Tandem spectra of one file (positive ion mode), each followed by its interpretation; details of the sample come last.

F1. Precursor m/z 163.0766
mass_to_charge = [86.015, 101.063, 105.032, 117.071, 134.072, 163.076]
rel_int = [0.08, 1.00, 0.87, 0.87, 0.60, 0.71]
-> Likely formula C10H10O2 ([M+H]+, ion C10H11O2+). Confidence 0.79. Observed at 7.7 min.
Candidates for C10H10O2 [M+H]+, with the chance of each: Benzoylacetone, CC(=O)CC(=O)c1ccccc1 25%; 2-phenylprop-1-enyl formate, CC(=COC=O)c1ccccc1 7%; not listed 68%
Annotated peaks: 105.032: C7H5O+; 117.071: C9H9+; 163.076: C10H11O2+ precursor

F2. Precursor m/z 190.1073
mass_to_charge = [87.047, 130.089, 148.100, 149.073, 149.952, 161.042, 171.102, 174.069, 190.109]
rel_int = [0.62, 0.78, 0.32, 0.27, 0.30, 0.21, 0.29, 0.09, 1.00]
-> Ion formula probably C8H16NO4+. A better scan would help confirm this. Much of the strong signal is not assigned to this ion. Observed at 7.8 min.

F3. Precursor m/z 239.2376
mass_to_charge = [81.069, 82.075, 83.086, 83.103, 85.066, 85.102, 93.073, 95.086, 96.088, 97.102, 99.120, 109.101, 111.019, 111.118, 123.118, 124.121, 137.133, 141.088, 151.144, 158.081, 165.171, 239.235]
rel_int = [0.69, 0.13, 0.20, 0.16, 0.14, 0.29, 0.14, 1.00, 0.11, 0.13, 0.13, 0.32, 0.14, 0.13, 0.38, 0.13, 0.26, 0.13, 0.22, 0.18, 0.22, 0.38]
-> Ion formula probably C16H31O+. Confidence 0.85. Observed at 7.8 min.
Annotated peaks: 81.069: C6H9+; 83.086: C6H11+; 85.066: C5H9O+; 85.102: C6H13+; 95.086: C7H11+; 97.102: C7H13+; 109.101: C8H13+; 111.118: C8H15+; 123.118: C9H15+; 137.133: C10H17+; 239.235: C16H31O+ precursor

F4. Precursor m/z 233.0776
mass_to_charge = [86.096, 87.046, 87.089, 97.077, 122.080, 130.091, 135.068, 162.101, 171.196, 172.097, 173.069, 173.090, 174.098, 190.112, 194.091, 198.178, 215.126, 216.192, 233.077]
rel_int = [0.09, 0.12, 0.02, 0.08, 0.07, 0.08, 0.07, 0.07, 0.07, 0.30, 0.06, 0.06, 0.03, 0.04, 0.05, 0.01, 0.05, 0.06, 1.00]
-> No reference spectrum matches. No formula scored well. Small ions: 122.080 C4H12NO3+, 97.077 C5H9N2+, 87.046 C4H7O2+, 86.096 C5H12N+. Often a marker: 86.096 (leucine or isoleucine immonium); isomers are possible. Observed at 7.8 min.

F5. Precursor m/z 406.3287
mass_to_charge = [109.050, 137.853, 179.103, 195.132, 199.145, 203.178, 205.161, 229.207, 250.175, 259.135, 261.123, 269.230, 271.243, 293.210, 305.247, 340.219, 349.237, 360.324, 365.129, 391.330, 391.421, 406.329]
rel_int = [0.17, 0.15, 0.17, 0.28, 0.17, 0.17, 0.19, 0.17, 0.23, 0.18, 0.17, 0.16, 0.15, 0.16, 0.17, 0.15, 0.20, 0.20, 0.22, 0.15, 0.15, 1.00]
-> Ion formula probably C23H45NNaO3+. Another ion of the same compound would help confirm this. Observed at 7.9 min.

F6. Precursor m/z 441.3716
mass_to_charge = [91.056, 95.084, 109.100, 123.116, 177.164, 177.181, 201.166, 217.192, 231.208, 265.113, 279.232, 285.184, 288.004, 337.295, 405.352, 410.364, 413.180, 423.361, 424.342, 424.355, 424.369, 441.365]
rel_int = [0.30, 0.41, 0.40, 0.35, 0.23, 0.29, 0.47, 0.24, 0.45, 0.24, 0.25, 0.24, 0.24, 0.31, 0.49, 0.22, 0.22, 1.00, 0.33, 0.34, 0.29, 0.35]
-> The ion is C30H49O2+. A better scan would help confirm this. Much of the strong signal is not assigned to this ion. Observed at 7.7 min.

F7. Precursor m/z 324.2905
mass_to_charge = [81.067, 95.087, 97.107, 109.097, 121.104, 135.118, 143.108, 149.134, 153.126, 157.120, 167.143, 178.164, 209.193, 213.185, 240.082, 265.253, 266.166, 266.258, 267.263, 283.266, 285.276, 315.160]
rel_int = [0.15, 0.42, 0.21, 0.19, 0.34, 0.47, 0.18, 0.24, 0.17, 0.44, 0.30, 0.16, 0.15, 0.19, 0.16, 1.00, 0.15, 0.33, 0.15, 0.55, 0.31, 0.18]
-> Ion formula probably C20H38NO2+. Observed at 7.9 min.

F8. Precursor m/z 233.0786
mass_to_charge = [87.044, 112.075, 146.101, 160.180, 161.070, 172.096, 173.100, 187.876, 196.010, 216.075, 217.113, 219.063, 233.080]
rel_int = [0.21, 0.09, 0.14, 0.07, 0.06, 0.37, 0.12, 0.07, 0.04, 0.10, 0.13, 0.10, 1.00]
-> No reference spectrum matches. No formula scored well. Small ions: 87.044 C4H7O2+. Observed at 7.9 min.

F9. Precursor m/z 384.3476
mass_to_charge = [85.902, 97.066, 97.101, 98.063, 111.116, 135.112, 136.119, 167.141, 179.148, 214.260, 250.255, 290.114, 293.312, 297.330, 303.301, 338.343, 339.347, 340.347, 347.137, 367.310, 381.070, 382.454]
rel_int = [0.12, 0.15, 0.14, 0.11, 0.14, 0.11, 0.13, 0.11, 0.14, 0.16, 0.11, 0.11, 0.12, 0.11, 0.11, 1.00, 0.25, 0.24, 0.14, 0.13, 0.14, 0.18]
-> The ion is C23H46NO3+. Much of the strong signal is not assigned to this ion. Observed at 7.9 min.

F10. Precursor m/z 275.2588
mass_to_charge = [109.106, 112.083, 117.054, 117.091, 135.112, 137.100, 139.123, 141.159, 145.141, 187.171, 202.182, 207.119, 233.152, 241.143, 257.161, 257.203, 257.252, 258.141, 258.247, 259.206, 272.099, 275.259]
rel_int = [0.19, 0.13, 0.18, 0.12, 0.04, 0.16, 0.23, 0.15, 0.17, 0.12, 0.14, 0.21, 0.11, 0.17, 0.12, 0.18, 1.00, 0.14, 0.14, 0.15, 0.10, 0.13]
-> Ion formula probably C16H35O3+. A better scan would help confirm this. Much of the strong signal is not assigned to this ion. Observed at 7.8 min.

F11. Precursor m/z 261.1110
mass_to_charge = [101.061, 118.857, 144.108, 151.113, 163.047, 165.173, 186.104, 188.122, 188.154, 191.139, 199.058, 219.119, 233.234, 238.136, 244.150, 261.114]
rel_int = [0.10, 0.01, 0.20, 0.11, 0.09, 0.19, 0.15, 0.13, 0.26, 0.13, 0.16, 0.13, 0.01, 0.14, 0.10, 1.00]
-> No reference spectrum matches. No formula scored well. Small ions: 151.113 C10H15O+, 101.061 C5H9O2+. Observed at 7.7 min.

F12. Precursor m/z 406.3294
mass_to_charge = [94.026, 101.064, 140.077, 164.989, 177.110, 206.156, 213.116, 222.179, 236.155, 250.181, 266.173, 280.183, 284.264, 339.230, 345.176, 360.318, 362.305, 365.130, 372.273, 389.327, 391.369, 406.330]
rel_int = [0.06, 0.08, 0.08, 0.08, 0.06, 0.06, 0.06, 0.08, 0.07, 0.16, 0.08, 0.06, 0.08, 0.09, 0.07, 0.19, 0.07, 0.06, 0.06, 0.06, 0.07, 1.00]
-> Ion formula probably C23H45NNaO3+. Another ion of the same compound would help confirm this. Observed at 7.9 min.

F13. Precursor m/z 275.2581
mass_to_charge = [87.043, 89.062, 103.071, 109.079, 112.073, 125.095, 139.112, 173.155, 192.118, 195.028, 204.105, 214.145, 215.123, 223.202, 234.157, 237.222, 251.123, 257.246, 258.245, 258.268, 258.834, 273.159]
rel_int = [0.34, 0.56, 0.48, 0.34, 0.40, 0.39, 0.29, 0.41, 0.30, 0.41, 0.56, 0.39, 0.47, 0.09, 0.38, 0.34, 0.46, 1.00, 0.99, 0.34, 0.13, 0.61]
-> Ion formula probably C16H35O3+. Another ion of the same compound would help confirm this. Much of the strong signal is not assigned to this ion. Observed at 7.8 min.

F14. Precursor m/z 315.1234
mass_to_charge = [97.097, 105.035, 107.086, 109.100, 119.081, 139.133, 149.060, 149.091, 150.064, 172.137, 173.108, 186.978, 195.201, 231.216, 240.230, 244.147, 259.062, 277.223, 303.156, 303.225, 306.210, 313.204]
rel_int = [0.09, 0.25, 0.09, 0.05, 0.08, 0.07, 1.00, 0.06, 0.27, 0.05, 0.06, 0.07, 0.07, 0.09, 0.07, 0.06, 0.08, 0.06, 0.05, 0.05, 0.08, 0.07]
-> [M+H]+ of C18H18O5; a weak lead is Diethylene glycol dibenzoate, O=C(OCCOCCOC(=O)c1ccccc1)c1ccccc1 or something close to it. Confidence 0.57. Observed at 7.8 min.
Candidates for C18H18O5 [M+H]+, with the chance of each: Diethylene glycol dibenzoate, O=C(OCCOCCOC(=O)c1ccccc1)c1ccccc1 49%; not listed 51%
Annotated peaks: 107.086: C8H11+; 149.060: C9H9O2+; 259.062: C14H11O5+

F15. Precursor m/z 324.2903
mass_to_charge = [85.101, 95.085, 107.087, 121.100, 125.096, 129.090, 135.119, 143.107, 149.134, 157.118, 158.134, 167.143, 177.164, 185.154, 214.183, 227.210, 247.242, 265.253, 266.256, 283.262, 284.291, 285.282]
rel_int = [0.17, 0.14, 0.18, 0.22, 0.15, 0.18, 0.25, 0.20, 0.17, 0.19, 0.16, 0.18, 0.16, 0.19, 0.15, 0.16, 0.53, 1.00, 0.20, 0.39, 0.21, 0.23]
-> Ion formula probably C20H38NO2+. Confidence 0.89. Observed at 7.9 min.
Annotated peaks: 85.101: C6H13+; 95.085: C7H11+; 125.096: C8H13O+; 129.090: C7H13O2+; 143.107: C8H15O2+; 149.134: C11H17+; 167.143: C11H19O+; 177.164: C13H21+; 185.154: C11H21O2+; 247.242: C18H31+; 265.253: C18H33O+; 283.262: C18H35O2+; 285.282: C18H37O2+

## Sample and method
Organism: Homo sapiens
MS platform: maXis (Bruker Daltonics maXis series)
Preparation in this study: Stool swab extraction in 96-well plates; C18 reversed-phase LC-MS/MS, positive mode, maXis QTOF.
Sample: material: human stool
Title: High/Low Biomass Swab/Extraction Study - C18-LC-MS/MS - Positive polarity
Keywords: HighBiomass, LowBiomass
